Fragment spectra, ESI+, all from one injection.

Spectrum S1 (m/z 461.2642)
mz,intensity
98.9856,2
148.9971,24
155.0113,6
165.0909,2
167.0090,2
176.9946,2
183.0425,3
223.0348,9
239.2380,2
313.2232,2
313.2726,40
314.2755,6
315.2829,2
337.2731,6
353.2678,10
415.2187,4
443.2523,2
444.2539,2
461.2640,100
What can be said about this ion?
Composition C21H43NaO7P+; not identified further. tR 7.8 min.

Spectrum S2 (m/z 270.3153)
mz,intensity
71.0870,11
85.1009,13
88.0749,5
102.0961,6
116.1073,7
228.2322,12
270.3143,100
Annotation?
Composition C18H40N+; not identified further. tR 8.6 min.

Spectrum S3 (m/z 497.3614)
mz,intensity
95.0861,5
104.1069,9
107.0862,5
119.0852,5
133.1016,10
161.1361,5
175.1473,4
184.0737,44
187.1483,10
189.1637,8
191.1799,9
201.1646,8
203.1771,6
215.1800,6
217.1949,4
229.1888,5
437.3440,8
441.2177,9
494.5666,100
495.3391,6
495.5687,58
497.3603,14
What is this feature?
Low-mass fragments fit 133.1016 C10H13+, 119.0852 C9H11+, 104.1069 C5H14NO+. tR 8.3 min.

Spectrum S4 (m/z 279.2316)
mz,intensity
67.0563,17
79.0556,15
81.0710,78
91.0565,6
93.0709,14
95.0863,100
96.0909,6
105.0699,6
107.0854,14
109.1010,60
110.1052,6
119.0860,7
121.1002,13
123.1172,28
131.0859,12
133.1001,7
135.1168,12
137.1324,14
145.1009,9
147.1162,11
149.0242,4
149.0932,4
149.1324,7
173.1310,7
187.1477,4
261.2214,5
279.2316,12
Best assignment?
Likely the lipid FA 18:3 (C18H30O2, [M+H]+). tR 8.2 min.
Fragment ions: 93.0709 C7H9+; 95.0863 C7H11+; 105.0699 C8H9+; 107.0854 C8H11+; 109.1010 C8H13+; 119.0860 C9H11+; 123.1172 C9H15+; 131.0859 C10H11+; 135.1168 C10H15+; 137.1324 C10H17+; 145.1009 C11H13+; 147.1162 C11H15+; 149.1324 C11H17+; 261.2214 C18H29O+ (loss of H2O); 279.2316 precursor

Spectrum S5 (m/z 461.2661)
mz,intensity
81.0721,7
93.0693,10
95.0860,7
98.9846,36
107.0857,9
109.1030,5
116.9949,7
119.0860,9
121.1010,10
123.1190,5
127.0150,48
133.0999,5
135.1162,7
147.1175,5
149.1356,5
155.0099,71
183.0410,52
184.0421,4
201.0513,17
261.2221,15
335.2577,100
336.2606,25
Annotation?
[M+H]+ of C23H41O7P; a weak lead is CCC=CCC=CCC=CCCCCCCCC(=O)OCC(O)COP(=O)(O)OCC or something close to it. Class: Glycerophospholipids. tR 7.1 min.
Candidates for C23H41O7P [M+H]+, with the chance of each: CCC=CCC=CCC=CCCCCCCCC(=O)OCC(O)COP(=O)(O)OCC: 43%; CCC=CCC=CCC=CCCCCCCCC(=O)OC(CO)COP(=O)(O)OCC (in silico): 4%; other: 53%
Fragment ions: 93.0693 C7H9+; 95.0860 C7H11+; 98.9846 H4O4P+; 107.0857 C8H11+; 119.0860 C9H11+; 121.1010 C9H13+; 127.0150 C2H8O4P+; 135.1162 C10H15+; 147.1175 C11H15+; 155.0099 C3H8O5P+; 183.0410 C5H12O5P+; 261.2221 C18H29O+; 335.2577 C21H35O3+

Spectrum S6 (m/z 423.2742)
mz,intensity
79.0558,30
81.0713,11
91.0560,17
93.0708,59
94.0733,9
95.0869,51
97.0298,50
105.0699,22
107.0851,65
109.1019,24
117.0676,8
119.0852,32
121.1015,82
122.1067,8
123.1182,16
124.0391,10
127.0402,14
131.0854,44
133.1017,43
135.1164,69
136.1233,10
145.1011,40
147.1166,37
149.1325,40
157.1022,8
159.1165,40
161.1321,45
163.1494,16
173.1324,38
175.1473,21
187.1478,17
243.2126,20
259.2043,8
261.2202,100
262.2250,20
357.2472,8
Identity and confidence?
Composition C24H39O6+; not identified further. tR 6.7 min.
Fragment ions: 93.0708 C7H9+; 105.0699 C8H9+; 107.0851 C8H11+; 109.1019 C8H13+; 119.0852 C9H11+; 121.1015 C9H13+; 131.0854 C10H11+; 133.1017 C10H13+; 135.1164 C10H15+; 145.1011 C11H13+; 147.1166 C11H15+; 149.1325 C11H17+; 157.1022 C12H13+; 159.1165 C12H15+; 161.1321 C12H17+; 173.1324 C13H17+; 175.1473 C13H19+; 187.1478 C14H19+

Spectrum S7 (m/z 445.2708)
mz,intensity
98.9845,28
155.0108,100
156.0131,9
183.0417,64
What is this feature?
Ion formula probably C23H42O6P+. Another ion of the same compound would help confirm this. tR 7.5 min.
Fragment ions: 98.9845 H4O4P+; 155.0108 C3H8O5P+; 183.0417 C5H12O5P+

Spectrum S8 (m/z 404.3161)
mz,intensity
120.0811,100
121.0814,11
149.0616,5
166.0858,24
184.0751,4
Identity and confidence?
Likely Phe-C16:0, CCCCCCCCCCCCCCCC(=O)NC(Cc1ccccc1)C(=O)O or a close isomer (C25H41NO3, [M+H]+). Class: Carboxylic acids and derivatives. tR 8.9 min.
Candidates for C25H41NO3 [M+H]+, with the chance of each: Phe-C16:0, CCCCCCCCCCCCCCCC(=O)NC(Cc1ccccc1)C(=O)O: 87%; other: 13%
Fragment ions: 120.0811 C8H10N+; 166.0858 C9H12NO2+; 184.0751 C12H10NO+

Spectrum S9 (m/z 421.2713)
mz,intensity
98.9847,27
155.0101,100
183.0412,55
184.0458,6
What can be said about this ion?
Ion formula probably C21H42O6P+. tR 7.8 min.
Fragment ions: 98.9847 H4O4P+; 155.0101 C3H8O5P+; 183.0412 C5H12O5P+

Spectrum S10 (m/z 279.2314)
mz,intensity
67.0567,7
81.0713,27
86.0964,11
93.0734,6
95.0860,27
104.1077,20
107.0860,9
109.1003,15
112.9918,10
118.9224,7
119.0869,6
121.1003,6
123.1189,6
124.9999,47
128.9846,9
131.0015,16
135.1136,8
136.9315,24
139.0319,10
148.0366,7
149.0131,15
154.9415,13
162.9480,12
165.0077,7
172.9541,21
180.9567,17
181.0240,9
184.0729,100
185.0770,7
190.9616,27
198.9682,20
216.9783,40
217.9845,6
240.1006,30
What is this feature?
Low-mass fragments fit 107.0860 C8H11+, 95.0860 C7H11+, 86.0964 C5H12N+. tR 7.1 min.

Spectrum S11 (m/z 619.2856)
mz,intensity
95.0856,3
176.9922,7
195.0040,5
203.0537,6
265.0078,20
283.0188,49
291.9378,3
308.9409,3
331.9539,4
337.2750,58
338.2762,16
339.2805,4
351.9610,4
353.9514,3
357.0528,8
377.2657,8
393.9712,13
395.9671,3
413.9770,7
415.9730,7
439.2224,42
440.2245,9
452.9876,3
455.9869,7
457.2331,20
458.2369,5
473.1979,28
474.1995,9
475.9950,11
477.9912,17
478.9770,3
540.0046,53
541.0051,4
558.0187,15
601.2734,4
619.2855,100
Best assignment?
Likely the lipid LPI 18:2 (C27H49O12P, [M+Na]+). tR 6.6 min.
Fragment ions: 95.0856 C7H11+; 176.9922 C3H7NaO5P+; 195.0040 C3H9NaO6P+; 203.0537 C6H12NaO6+; 265.0078 C6H11NaO8P+; 283.0188 C6H13NaO9P+; 337.2750 C21H37O3+; 377.2657 C21H38NaO4+; 439.2224 C21H37NaO6P+; 457.2331 C21H39NaO7P+; 601.2734 C27H47NaO11P+ (loss of H2O); 619.2855 precursor

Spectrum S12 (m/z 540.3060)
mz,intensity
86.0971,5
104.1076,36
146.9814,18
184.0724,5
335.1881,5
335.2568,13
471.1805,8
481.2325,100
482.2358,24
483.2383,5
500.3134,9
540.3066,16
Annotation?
Ion C26H48NNaO7P+, likely [M+Na]+ of C26H48NO7P; structure open. Class: Glycerophospholipids. tR 6.5 min.
Fragment ions: 86.0971 C5H12N+; 104.1076 C5H14NO+; 146.9814 C2H5NaO4P+; 335.2568 C19H36NaO3+; 481.2325 C23H39NaO7P+ (loss of C3H9N)

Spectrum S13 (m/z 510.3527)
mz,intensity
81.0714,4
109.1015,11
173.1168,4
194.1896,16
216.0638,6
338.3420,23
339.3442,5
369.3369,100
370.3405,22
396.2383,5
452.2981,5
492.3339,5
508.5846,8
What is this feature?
A weak lead: LPE 20:0, C25H52NO7P, [M+H]+. tR 8.2 min.
Fragment ions: 109.1015 C8H13+; 173.1168 C9H17O3+; 194.1896 C13H24N+; 216.0638 C5H15NO6P+; 338.3420 C22H44NO+; 369.3369 C23H45O3+

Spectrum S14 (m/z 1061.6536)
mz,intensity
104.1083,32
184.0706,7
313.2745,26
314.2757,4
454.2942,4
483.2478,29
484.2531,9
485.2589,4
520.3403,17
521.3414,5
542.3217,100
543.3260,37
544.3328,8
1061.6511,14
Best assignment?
Ion formula probably C52H100N2NaO14P2+. Much of the strong signal is not assigned to this ion. tR 6.9 min.

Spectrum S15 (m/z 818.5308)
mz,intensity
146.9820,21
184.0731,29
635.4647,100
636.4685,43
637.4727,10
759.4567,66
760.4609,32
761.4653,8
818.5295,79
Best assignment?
Ion C44H78NNaO9P+, likely [M+Na]+ of C44H78NO9P; structure open. tR 8.9 min.
Fragment ions: 146.9820 C2H5NaO4P+; 759.4567 C41H69NaO9P+ (loss of C3H9N); 818.5295 precursor

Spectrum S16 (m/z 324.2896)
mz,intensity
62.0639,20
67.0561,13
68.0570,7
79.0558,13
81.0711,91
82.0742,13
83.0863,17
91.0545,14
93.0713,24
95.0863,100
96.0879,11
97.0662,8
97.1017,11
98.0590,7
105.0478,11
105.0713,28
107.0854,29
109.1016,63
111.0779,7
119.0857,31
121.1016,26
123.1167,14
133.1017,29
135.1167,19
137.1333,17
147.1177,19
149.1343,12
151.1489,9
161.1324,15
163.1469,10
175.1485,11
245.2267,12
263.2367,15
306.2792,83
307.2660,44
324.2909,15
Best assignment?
Ion C20H38NO2+, likely [M+H]+ of C20H37NO2; structure open. tR 7.7 min.
Fragment ions: 83.0863 C6H11+; 91.0545 C7H7+; 95.0863 C7H11+; 97.1017 C7H13+; 107.0854 C8H11+; 109.1016 C8H13+; 119.0857 C9H11+; 121.1016 C9H13+; 123.1167 C9H15+; 133.1017 C10H13+; 135.1167 C10H15+; 137.1333 C10H17+; 147.1177 C11H15+; 151.1489 C11H19+; 161.1324 C12H17+; 175.1485 C13H19+; 245.2267 C18H29+ (loss of C2H9NO2); 263.2367 C18H31O+ (loss of C2H7NO); 306.2792 C20H36NO+ (loss of H2O); 324.2909 precursor

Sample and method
Source given for the study: food metagenome
Acquired on: maXis
Study design: Untargeted LC-MS/MS foodomics survey of many different foods (plants, meats, fish, teas, nuts) extracted with ethanol. Each sample is a different food item, so the design is a catalogue of food types rather than an intervention.
Method: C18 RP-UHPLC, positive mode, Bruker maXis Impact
Setting: food
Material: baby lima beans
Extract: ethanol
Food type: Lima_beans_dry_cooked_NS_as_to_fat_added_in_cooking
Project: GFOP - Food subset - Ion Identity Networking
Keywords: GFOP, Food, FoodOmics, untargeted metabolomics
